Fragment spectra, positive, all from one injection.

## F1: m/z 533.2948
[95.086,6] = C7H11+ / [109.101,20] = C8H13+ / [119.086,6] = C9H11+ / [121.100,5] = C9H13+ / [127.041,6] / [133.099,11] /
[135.116,42] = C10H15+ / [136.076,6] / [136.119,5] / [137.095,8] = C9H13O+ / [147.113,5] / [149.096,4] = C10H13O+ /
[149.133,7] = C11H17+ / [151.111,8] = C10H15O+ / [151.148,9] = C11H19+ / [153.127,5] = C10H17O+ / [165.164,5] = C12H21+ / [175.148,26] = C13H19+ /
[181.049,6] = C9H9O4+ / [185.163,6] / [191.143,5] = C13H19O+ / [193.159,47] = C13H21O+ / [209.154,29] = C13H21O2+ / [211.169,100] = C13H23O2+ /
[212.173,9] / [213.159,6] / [267.157,36] = C15H23O4+ / [268.162,6] / [287.112,5] = C13H19O7+ / [289.140,5] /
[291.116,17] = C23H15+ / [293.141,5] / [310.173,5] / [337.104,6]
Identity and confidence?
Tentative composition C26H45O11+. Observed at 3.3 min.

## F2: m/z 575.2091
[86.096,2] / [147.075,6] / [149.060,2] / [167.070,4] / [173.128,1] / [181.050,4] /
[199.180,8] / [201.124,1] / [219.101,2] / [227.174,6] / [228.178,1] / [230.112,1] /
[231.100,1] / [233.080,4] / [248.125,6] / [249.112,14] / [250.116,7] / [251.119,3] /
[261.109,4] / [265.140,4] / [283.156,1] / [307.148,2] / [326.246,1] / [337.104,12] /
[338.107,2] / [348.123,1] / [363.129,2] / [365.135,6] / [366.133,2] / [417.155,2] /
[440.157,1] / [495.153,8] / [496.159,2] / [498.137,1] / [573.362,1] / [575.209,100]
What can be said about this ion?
Ranked ion formulas (unconfirmed): C24H35N2O14+ (95% of fragment height). By mass alone: 86.096 C5H12N+. Observed at 3.3 min.

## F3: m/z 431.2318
[70.066,22] = C4H8N+ / [86.096,13] = C5H12N+ / [150.058,5] = C5H12NO2S+ / [157.134,23] = C8H17N2O+ / [247.111,100] = C10H19N2O3S+ loss of C9H16N2O2 / [248.113,11] /
[249.108,5]
What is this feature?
Tentatively CSCCC(NC(=O)C1CCCN1C(=O)C(CC(C)C)NC(=O)C(C)N)C(=O)O or a related isomer (C19H34N4O5S, [M+H]+). Observed at 3.0 min.
Structure candidates for C19H34N4O5S [M+H]+, most likely first: CCC(C)C(NC(=O)C(C)N)C(=O)N1CCCC1C(=O)NC(CCSC)C(=O)O, p=26% | CSCCC(NC(=O)C1CCCN1C(=O)C(CC(C)C)NC(=O)C(C)N)C(=O)O, p=16% | none of these, p=58%

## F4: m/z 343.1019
[105.033,58] = C7H5O+ / [110.070,6] / [140.046,13] / [153.054,5] = C8H9O3+ loss of C7H10O6 / [155.070,4] = C8H11O3+ loss of C7H8O6 / [163.075,51] = C10H11O2+ loss of C5H8O7 /
[164.077,5] / [171.065,5] = C8H11O4+ loss of C7H8O5 / [177.092,5] = C11H13O2+ loss of C4H6O7 / [181.049,100] = C9H9O4+ loss of C6H10O5 / [182.052,10] / [267.088,4] = C13H15O6+ loss of C2H4O3 /
[341.194,5]
What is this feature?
Tentatively COc1cc(C(=O)OCC2OC(O)C(O)C(O)C2O)cc(OC)c1O or a related isomer (C15H20O10, [M+H-H2O]+). Observed at 3.4 min.
Structure candidates, most likely first: COc1cc(C(=O)OCC2OC(O)C(O)C(O)C2O)cc(OC)c1O as [M+H-H2O]+, p=51% | Benzoic acid + 1O, 2MeO, O-Hex, COc1cc(C(=O)OC2OC(CO)C(O)C(O)C2O)cc(OC)c1O as [M+H-H2O]+, p=9% | COc1cc2cc(OC)c1OC1OC(COC2=O)C(O)C(O)C1O as [M+H]+, p=3% | none of these, p=37%

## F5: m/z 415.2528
[86.095,5] / [87.047,6] / [89.059,100] = C4H9O2+ (*CCOCCO) / [105.033,7] = C7H5O+ / [133.085,66] = C6H13O3+ (*CCOCCOCCO) / [134.089,6] /
[149.059,5] = C9H9O2+ / [167.075,4] / [177.113,14] = C8H17O4+ (*CCOCCOCCOCCO) / [202.109,4] / [205.086,5] = C12H13O3+ / [207.094,4] /
[217.087,5] = C13H13O3+ loss of C5H26O7 / [223.110,5] = C16H15O+ loss of C2H24O9 / [231.054,7] / [239.065,6] / [239.124,42] / [240.132,6] /
[241.102,8] / [244.168,5] / [249.063,12] / [261.101,5] / [327.190,4] / [341.221,9] /
[342.221,5]
Annotation?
Likely Nonaethylene glycol, OCCOCCOCCOCCOCCOCCOCCOCCOCCO (C18H38O10, [M+H]+). Observed at 3.0 min.
Structure candidates for C18H38O10 [M+H]+, most likely first: Nonaethylene glycol, OCCOCCOCCOCCOCCOCCOCCOCCOCCO, p=80% | none of these, p=20%

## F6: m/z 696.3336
[143.117,16] = C7H15N2O+ / [159.091,100] = C10H11N2+ / [160.095,12] / [171.112,37] = C8H15N2O2+ / [228.134,32] = C10H18N3O3+ / [230.113,12] /
[260.138,21] = C14H18N3O2+ / [270.123,8] = C15H16N3O2+ / [283.176,10] / [284.164,12] = C18H22NO2+ / [288.134,23] = C15H18N3O3+ / [299.150,8] /
[301.187,15] = C13H25N4O4+ / [311.171,34] / [312.172,13] / [327.145,19] / [329.181,49] / [330.184,7] /
[345.154,8] / [351.133,78] / [352.136,18] / [368.160,67] / [369.163,16] / [370.187,10] /
[388.196,10] / [398.182,13] / [416.192,11] / [469.255,17] / [487.265,29] / [488.270,9] /
[497.250,31] / [498.253,9] / [508.217,10] / [515.260,23] / [678.321,11] = C34H44N7O8+ loss of H2O / [696.334,39] = C34H46N7O9+ (precursor)
What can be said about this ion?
Tentatively CC(NC(=O)C(N)C(C)C)C(=O)NCC(=O)NC(C(=O)NC(Cc1c[nH]c2ccccc12)C(=O)NC(Cc1ccc(O)cc1)C(=O)O)C(C)O or a related isomer (C34H45N7O9, [M+H]+). Observed at 3.3 min.
Structure candidates for C34H45N7O9 [M+H]+, most likely first: CC(NC(=O)C(N)C(C)C)C(=O)NCC(=O)NC(C(=O)NC(Cc1c[nH]c2ccccc12)C(=O)NC(Cc1ccc(O)cc1)C(=O)O)C(C)O, p=41% | none of these, p=59%

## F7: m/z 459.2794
[87.045,7] = C4H7O2+ / [89.060,100] = C4H9O2+ (*CCOCCO) / [121.064,4] = C8H9O+ / [133.085,77] = C6H13O3+ (*CCOCCOCCO) / [134.089,8] / [167.077,4] /
[177.111,29] = C8H17O4+ (*CCOCCOCCOCCO) / [178.116,5] / [189.091,5] = C12H13O2+ / [190.091,4] / [219.104,4] / [221.081,5] = C12H13O4+ /
[221.134,5] = C17H17+ / [233.072,5] / [235.080,5] = C9H15O7+ / [249.114,12] = C14H17O4+ / [251.125,4] / [286.118,4] /
[299.116,4] / [457.263,6]
Which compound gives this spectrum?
Likely decaethylene glycol, OCCOCCOCCOCCOCCOCCOCCOCCOCCOCCO (C20H42O11, [M+H]+). Observed at 3.1 min.
Structure candidates for C20H42O11 [M+H]+, most likely first: decaethylene glycol, OCCOCCOCCOCCOCCOCCOCCOCCOCCOCCO, p=88% | none of these, p=12%

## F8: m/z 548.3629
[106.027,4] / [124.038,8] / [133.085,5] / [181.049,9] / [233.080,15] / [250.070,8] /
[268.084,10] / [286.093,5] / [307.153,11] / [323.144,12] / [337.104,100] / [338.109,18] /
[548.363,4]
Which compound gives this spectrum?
The ion is C24H54NO12+. A better scan would help confirm this. Much of the strong signal is not assigned to this ion. Observed at 3.2 min.

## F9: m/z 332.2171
[86.097,14] = C5H12N+ / [105.033,24] = C7H5O+ / [149.059,100] = C9H9O2+ loss of C6H21N3O3 / [150.062,9] / [173.128,32] = C8H17N2O2+ loss of C7H13NO3
What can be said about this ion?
Likely formula C15H29N3O5 ([M+H]+, ion C15H30N3O5+). A better scan would help confirm this. Observed at 3.1 min.
Structure candidates for C15H29N3O5 [M+H]+, most likely first: Ser-Leu-Leu, CC(C)CC(NC(=O)C(CC(C)C)NC(=O)C(N)CO)C(=O)O, p=14% | Ser-Ile-Leu, CCC(C)C(NC(=O)C(N)CO)C(=O)NC(CC(C)C)C(=O)O, p=4% | Ser-Leu-Ile, CCC(C)C(NC(=O)C(CC(C)C)NC(=O)C(N)CO)C(=O)O, p=4% | Ser-Ile-Ile, CCC(C)C(NC(=O)C(NC(=O)C(N)CO)C(C)CC)C(=O)O, p=3% | none of these, p=75%

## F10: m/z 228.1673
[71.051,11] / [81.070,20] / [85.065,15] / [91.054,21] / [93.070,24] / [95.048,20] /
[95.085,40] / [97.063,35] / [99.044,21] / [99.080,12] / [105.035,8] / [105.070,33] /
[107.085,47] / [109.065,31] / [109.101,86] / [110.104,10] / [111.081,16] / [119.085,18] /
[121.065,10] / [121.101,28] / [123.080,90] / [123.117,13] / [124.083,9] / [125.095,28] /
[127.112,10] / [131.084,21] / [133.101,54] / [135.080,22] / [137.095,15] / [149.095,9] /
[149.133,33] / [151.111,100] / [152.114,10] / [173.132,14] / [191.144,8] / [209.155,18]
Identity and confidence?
Likely formula C13H22O3 ([M+H]+, ion C13H23O3+). What was isolated is the M+1 isotope of that ion. Observed at 3.4 min.

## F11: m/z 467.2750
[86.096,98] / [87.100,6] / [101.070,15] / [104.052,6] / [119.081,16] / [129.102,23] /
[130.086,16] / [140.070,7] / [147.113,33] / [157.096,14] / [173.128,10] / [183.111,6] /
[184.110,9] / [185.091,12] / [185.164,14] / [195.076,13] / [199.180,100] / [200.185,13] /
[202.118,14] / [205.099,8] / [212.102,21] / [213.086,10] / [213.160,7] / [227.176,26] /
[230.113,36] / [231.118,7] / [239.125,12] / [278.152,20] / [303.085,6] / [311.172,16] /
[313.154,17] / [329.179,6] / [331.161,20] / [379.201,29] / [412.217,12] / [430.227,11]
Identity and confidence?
Ranked ion formulas (unconfirmed): C24H39N2O7+ (96% of fragment height). By mass alone: 119.081 C4H11N2O2+, 101.070 C4H9N2O+, 86.096 C5H12N+. Observed at 2.9 min.

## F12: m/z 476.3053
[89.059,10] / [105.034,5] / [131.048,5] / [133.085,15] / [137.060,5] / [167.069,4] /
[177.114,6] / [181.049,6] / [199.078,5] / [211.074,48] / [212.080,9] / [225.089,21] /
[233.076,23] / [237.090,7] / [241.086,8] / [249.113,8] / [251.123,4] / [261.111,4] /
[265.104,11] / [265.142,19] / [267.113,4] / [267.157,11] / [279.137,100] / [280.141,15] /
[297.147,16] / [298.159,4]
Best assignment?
Tentative composition C20H46NO11+. Much of the strong signal is not assigned to this ion. Observed at 3.1 min.

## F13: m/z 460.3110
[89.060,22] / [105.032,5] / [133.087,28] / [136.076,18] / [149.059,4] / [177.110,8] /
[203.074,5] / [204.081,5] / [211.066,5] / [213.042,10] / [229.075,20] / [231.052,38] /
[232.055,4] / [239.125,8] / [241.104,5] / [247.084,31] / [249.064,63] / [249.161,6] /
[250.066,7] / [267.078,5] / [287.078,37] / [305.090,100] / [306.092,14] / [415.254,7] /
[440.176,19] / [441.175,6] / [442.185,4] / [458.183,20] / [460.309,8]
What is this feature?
Tentative composition C20H46NO10+. A better scan would help confirm this. Observed at 3.0 min.

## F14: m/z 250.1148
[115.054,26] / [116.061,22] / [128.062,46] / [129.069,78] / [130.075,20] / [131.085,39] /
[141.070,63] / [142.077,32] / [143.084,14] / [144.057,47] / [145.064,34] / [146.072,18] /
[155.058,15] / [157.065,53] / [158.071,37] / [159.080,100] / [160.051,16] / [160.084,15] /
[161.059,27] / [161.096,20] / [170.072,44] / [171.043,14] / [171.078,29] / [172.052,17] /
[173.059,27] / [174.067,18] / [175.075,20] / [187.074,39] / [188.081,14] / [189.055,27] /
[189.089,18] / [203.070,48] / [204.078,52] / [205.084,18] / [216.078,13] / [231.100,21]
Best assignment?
Tentative composition C14H17O4+. What was isolated is the M+1 isotope of that ion. Observed at 3.3 min.

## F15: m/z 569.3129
[181.049,1] = C9H9O4+ / [249.112,10] / [250.114,1] / [307.151,1] / [337.105,1] / [569.313,100] = C24H50NaO13+ (precursor)
Which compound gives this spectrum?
Likely dodecaethylene glycol, OCCOCCOCCOCCOCCOCCOCCOCCOCCOCCOCCOCCO (C24H50O13, [M+Na]+). Another ion of the same compound would help confirm this. Observed at 3.3 min.

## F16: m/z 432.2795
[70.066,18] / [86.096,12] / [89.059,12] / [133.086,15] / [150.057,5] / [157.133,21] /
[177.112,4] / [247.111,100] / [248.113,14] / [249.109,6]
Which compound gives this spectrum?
The ion is C18H42NO10+. A better scan would help confirm this. Much of the strong signal is not assigned to this ion. Observed at 3.0 min.

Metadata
Organism: Homo sapiens
Acquired on: maXis
Preparation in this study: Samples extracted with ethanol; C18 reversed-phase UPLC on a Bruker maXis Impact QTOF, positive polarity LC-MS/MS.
Method: C18 RP-UPLC maXis Impact positive mode
Clinical group: healthy late preterm infant
Material: oral cavity swab
Tags: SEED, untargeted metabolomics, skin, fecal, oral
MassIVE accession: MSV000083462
